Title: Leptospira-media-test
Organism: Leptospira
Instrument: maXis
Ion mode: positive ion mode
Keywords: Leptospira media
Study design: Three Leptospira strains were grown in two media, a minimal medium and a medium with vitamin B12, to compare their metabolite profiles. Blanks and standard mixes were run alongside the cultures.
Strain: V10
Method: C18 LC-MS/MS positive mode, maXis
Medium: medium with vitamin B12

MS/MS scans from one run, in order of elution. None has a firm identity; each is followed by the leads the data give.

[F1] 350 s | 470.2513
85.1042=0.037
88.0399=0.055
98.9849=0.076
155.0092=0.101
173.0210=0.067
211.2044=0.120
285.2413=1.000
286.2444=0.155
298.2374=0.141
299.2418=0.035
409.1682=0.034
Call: Likely the lipid LPS 14:0 (C20H40NO9P, [M+H]+). Confidence 0.73.
Assigned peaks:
  298.2374: C17H32NO3+
  285.2413: C17H33O3+
  211.2044: C14H27O+
  173.0210: C3H10O6P+
  155.0092: C3H8O5P+
  98.9849: H4O4P+
  88.0399: C3H6NO2+

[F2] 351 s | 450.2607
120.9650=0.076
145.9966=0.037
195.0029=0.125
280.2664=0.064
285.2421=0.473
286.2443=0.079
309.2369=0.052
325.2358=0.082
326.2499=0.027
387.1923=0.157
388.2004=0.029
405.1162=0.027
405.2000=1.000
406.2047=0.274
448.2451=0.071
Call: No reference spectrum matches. Ranked ion formulas (unconfirmed): C23H36N3O6+ 0.18. Precursor loses C2H7N to 405.2000.

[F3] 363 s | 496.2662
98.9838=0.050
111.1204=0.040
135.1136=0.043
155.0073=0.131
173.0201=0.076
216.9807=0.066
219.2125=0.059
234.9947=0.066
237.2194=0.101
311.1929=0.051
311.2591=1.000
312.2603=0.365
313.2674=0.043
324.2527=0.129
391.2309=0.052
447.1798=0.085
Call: Tentatively the lipid LPS 16:1 (C22H42NO9P, [M+H]+). Confidence 0.64.
Assigned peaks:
  324.2527: C19H34NO3+
  311.2591: C19H35O3+
  237.2194: C16H29O+
  173.0201: C3H10O6P+
  98.9838: H4O4P+

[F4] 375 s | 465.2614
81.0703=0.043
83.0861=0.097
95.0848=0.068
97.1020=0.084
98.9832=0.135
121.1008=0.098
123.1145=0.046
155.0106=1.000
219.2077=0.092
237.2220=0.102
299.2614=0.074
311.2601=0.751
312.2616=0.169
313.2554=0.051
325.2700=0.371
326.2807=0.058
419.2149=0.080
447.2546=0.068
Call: Tentative composition C22H42O8P+. A better scan would help confirm this.

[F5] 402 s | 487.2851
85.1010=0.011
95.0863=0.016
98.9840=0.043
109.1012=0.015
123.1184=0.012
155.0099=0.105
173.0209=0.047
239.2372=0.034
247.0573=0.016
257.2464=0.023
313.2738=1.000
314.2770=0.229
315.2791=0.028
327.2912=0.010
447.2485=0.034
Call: Likely the lipid LPG 16:0 (C22H45O9P, [M+H]+). The selected precursor is its M+2 isotope peak. Confidence 0.72.

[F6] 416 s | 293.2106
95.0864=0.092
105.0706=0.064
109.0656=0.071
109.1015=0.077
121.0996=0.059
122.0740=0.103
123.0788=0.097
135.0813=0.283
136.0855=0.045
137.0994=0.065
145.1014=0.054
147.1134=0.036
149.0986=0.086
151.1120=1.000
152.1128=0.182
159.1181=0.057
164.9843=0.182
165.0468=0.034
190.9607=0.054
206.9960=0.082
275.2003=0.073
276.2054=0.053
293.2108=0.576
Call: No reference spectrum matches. Ranked ion formulas (unconfirmed): C18H29O3+ 0.75. Under C18H29O3+: assigned ions: 275.2003 C18H27O2+, 151.1120 C10H15O+, 145.1014 C11H13+, 109.1015 C8H13+, 109.0656 C7H9O+, 105.0706 C8H9+.

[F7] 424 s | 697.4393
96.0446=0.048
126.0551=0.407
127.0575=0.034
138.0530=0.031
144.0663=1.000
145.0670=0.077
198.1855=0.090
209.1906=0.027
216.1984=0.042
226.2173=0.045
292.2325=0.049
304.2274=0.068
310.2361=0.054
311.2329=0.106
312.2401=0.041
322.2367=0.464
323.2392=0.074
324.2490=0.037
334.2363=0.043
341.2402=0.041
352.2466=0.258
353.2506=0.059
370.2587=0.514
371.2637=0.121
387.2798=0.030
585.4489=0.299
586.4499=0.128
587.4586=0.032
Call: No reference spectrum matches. No formula scored well. Fragments with one fitting formula: 144.0663 C6H10NO3+, 126.0551 C6H8NO2+.

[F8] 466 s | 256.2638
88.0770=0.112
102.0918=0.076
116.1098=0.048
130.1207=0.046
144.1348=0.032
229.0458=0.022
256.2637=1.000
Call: The ion is C16H34NO+. A better scan would help confirm this.

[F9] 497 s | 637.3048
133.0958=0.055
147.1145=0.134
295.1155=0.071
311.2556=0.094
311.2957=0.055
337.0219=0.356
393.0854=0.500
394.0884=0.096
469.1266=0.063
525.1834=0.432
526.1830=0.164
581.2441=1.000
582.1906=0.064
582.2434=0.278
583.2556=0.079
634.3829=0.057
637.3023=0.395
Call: Tentative composition C33H51O8P2+. Confidence 0.58.
Assigned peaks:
  637.3023: precursor
  583.2556: C29H45O8P2+ (loss of C4H6)
  581.2441: C29H43O8P2+ (loss of C4H8)
  393.0854: C15H23O8P2+
  337.0219: C11H15O8P2+
  311.2957: C20H39O2+
  311.2556: C19H35O3+
Ranked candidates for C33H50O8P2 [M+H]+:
  CC(C)(C)c1ccc(OP2(=O)OCC3(CO2)COP(=O)(Oc2ccc(C(C)(C)C)cc2C(C)(C)C)OC3)c(C(C)(C)C)c1 (0.47)
  none of these (0.53)

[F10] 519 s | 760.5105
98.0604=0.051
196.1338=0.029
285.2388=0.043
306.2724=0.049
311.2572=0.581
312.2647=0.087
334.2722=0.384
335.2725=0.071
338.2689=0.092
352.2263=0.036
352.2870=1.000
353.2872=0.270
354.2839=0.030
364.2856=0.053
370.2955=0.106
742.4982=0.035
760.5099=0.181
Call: [M+H]+ of C40H74NO10P; a weak lead is CCCCCCC=CCCCCCCCC(=O)OCC(O)COP(=O)(O)OCC(NC(=O)CCCCCCCC=CCCCCCCCC)C(=O)O or something close to it. Class: Glycerophospholipids. Confidence 0.69.
Assigned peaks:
  760.5099: precursor
  370.2955: C21H40NO4+
  364.2856: C22H38NO3+
  338.2689: C20H36NO3+
  334.2722: C21H36NO2+
  311.2572: C19H35O3+
  98.0604: C5H8NO+
Ranked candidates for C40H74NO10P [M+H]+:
  CCCCCCC=CCCCCCCCC(=O)OCC(O)COP(=O)(O)OCC(NC(=O)CCCCCCCC=CCCCCCCCC)C(=O)O (0.69)
  none of these (0.31)

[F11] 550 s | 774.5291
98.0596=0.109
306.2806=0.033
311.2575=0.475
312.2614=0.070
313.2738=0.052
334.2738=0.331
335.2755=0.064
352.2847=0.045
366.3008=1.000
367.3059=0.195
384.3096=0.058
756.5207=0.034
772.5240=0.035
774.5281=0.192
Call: [M+H]+ of C41H76NO10P; probably CCCCCCC=CCCCCCCCC(=O)OCC(O)COP(=O)(O)OCC(NC(=O)CCCCCCCC=CCCCCCCCCC)C(=O)O or a near isomer. Confidence 0.72.
Assigned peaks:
  384.3096: C22H42NO4+
  366.3008: C22H40NO3+
  352.2847: C21H38NO3+
  334.2738: C21H36NO2+
  313.2738: C19H37O3+
  311.2575: C19H35O3+
  98.0596: C5H8NO+
Ranked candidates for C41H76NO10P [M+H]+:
  CCCCCCC=CCCCCCCCC(=O)OCC(O)COP(=O)(O)OCC(NC(=O)CCCCCCCC=CCCCCCCCCC)C(=O)O (0.72)
  none of these (0.28)

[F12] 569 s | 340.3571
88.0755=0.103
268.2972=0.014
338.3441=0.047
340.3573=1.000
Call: Tentative composition C22H46NO+. Confidence 0.62.
Assigned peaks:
  340.3573: precursor
  88.0755: C4H10NO+
Ranked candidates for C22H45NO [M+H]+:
  Docosanamide, CCCCCCCCCCCCCCCCCCCCCC(N)=O (0.14)
  4-octadecylmorpholine, CCCCCCCCCCCCCCCCCCN1CCOCC1 (0.03)
  none of these (0.83)

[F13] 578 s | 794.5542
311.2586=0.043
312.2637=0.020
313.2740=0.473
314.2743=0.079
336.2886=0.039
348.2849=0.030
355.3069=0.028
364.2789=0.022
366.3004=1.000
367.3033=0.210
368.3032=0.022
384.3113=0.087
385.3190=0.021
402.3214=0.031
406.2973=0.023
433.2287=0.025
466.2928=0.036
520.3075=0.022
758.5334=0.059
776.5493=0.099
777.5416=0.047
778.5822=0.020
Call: Tentative composition C41H81NO11P+. Another ion of the same compound would help confirm this. Confidence 0.60.
Assigned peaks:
  758.5334: C41H77NO9P+ (loss of 2 H2O)
  384.3113: C22H42NO4+
  366.3004: C22H40NO3+
  313.2740: C19H37O3+
  311.2586: C19H35O3+

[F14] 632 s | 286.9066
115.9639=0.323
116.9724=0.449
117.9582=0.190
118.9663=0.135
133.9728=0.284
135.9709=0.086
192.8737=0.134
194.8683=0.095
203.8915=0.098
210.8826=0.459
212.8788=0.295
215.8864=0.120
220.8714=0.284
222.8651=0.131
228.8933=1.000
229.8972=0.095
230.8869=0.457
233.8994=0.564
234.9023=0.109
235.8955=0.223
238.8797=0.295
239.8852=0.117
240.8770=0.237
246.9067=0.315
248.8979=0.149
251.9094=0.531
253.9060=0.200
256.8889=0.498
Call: Reads as inorganic or metal-containing ion. Confidence 0.80.

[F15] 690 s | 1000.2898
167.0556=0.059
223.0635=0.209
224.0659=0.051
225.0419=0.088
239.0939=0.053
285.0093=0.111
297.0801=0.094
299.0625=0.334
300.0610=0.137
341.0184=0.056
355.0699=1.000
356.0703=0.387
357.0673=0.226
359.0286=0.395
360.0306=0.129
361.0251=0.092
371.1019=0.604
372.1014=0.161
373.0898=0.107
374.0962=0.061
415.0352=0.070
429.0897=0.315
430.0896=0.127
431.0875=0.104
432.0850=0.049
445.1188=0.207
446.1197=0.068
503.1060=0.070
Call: Reads as siloxane background ion. Confidence 0.95.

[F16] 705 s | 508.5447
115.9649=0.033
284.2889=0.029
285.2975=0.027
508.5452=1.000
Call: Tentative composition C34H70NO+.
